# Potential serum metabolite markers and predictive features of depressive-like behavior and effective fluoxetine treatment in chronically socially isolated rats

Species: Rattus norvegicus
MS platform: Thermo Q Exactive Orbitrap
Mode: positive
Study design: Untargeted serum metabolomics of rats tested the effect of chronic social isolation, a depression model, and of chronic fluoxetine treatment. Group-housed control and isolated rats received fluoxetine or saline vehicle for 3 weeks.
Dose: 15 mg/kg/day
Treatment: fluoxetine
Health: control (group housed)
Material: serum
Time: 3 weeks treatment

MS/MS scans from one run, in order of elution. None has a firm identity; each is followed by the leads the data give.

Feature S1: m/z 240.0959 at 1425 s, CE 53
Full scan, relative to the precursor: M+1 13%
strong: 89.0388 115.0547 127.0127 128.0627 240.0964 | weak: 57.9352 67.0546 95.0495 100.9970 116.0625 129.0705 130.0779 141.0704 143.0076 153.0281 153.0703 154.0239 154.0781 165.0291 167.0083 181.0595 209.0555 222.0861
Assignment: Composition C13H17ClNO+; not identified further. The selected precursor is its M+2 isotope peak.

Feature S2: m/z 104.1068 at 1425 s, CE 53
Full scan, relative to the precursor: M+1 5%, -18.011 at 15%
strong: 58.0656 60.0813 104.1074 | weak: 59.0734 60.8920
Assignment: [M]+ of C5H14NO; best candidate, uncertain: Choline, C[N+](C)(C)CCO. Class: Organonitrogen compounds. Estimated probability 0.67.
Candidates for C5H14NO [M]+, with the chance of each: 0.67 Choline, C[N+](C)(C)CCO | 0.33 not listed
Peak assignments: 58.0656 = C3H8N+ | 60.0813 = C3H10N+ | 104.1074 = C5H14NO+ precursor

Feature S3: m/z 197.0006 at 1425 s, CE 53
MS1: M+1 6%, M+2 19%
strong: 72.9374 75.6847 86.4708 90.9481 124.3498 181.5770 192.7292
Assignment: Reads as inorganic or metal-containing ion. This scan alone may not settle the call. Estimated probability 0.78.

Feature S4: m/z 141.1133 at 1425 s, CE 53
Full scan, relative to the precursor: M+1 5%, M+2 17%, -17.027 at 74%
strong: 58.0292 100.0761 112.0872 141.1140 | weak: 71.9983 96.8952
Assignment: Tentative composition C6H13N4+. Much of the strong signal is not assigned to this ion.

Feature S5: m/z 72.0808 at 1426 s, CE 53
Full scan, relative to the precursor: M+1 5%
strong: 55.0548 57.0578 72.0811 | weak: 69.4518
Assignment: Ion C4H10N+, likely [M+H]+ of C4H9N; structure open. This scan alone may not settle the call. Estimated probability 0.71.
Candidates for C4H9N [M+H]+, with the chance of each: 0.29 Pyrrolidine, C1CCNC1 | 0.03 N-methylprop-1-en-2-amine, C=C(C)NC | 0.68 not listed
Peak assignments: 55.0548 = C4H7+ | 72.0811 = C4H10N+ precursor

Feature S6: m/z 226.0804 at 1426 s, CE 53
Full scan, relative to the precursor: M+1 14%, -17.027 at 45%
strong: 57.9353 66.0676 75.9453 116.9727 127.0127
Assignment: Composition C12H15ClNO+; not identified further. The selected precursor is its M+2 isotope peak.

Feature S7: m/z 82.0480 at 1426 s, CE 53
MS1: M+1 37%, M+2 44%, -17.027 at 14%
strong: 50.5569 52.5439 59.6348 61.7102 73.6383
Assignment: Composition C4H5N2+; not identified further. The selected precursor is its M+1 isotope peak.

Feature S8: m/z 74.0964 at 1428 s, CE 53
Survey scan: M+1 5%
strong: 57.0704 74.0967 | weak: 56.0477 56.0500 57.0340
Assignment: Composition C4H12N+; not identified further. Class: Organonitrogen compounds. Estimated probability 0.99.
Peak assignments: 57.0704 = C4H9+ | 74.0967 = C4H12N+ precursor

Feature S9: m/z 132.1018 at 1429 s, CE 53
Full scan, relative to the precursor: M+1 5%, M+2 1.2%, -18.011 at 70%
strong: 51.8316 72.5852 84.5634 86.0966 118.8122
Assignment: Ion C6H14NO2+, likely [M+H]+ of C6H13NO2; structure open. Class: Carboxylic acids and derivatives. This scan alone may not settle the call. Estimated probability 0.93.
Candidates for C6H13NO2 [M+H]+, with the chance of each: 0.45 Leucine, CC(C)CC(N)C(=O)O | 0.06 Isoleucine, CCC(C)C(N)C(=O)O | 0.49 not listed
Peak assignments: 86.0966 = C5H12N+

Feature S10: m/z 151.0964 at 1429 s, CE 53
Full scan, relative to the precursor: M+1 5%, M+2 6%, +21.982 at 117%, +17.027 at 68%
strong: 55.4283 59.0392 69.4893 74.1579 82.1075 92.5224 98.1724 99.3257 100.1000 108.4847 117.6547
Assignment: Ion C6H15O4+, likely [M+H]+ of C6H14O4; structure open. Much of the strong signal is not assigned to this ion.

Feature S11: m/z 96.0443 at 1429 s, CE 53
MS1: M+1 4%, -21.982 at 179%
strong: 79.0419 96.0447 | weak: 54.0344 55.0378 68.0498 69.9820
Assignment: [M+H]+ of C5H5NO; best candidate, uncertain: Pyridine-N-oxide, [O-][n+]1ccccc1. Estimated probability 0.54.
Candidates for C5H5NO [M+H]+, with the chance of each: 0.54 Pyridine-N-oxide, [O-][n+]1ccccc1 | 0.10 N-cyclopenta-2,4-dien-1-ylidenehydroxylamine, ON=C1C=CC=C1 | 0.36 not listed
Peak assignments: 54.0344 = C3H4N+ | 68.0498 = C4H6N+ | 79.0419 = C5H5N+• | 96.0447 = C5H6NO+ precursor

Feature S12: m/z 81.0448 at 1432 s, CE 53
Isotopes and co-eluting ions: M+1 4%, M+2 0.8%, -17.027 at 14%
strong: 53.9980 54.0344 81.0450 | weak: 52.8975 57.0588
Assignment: Ion C4H5N2+, likely [M+H]+ of C4H4N2; structure open. Estimated probability 0.89.
Candidates, with the chance of each: 0.18 Pyrimidine, c1cncnc1 as [M+H]+ | 0.07 1H-imidazol-5-ylmethanol, OCc1cnc[nH]1 as [M+H-H2O]+ | 0.03 Pyrazine, c1cnccn1 as [M+H]+ | 0.72 not listed
Peak assignments: 54.0344 = C3H4N+ | 81.0450 = C4H5N2+ precursor

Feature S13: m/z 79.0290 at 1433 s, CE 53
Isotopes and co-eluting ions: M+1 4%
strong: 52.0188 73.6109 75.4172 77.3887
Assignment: Ion C4H3N2+, likely [M+H]+ of C4H2N2; structure open. This scan alone may not settle the call. Estimated probability 0.80.
Peak assignments: 52.0188 = C3H2N+

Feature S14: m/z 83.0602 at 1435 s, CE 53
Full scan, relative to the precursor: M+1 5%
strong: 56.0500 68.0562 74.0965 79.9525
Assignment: Ion C4H7N2+, likely [M+H]+ of C4H6N2; structure open. Estimated probability 0.77.
Candidates for C4H6N2 [M+H]+, with the chance of each: 0.41 Fomepizole, Cc1cn[nH]c1 | 0.13 1-Methylimidazole, Cn1ccnc1 | 0.06 4-methylimidazole, Cc1cnc[nH]1 | 0.40 not listed
Peak assignments: 56.0500 = C3H6N+

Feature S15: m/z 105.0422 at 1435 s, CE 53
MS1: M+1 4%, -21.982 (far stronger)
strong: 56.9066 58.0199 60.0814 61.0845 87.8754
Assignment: Composition C4H6N2Na+; not identified further. This ion alone may not settle the call. Much of the strong signal is not assigned to this ion.

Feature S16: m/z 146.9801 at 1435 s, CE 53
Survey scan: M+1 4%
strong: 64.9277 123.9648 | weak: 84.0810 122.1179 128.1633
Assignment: Reads as inorganic or metal-containing ion. Estimated probability 0.65.
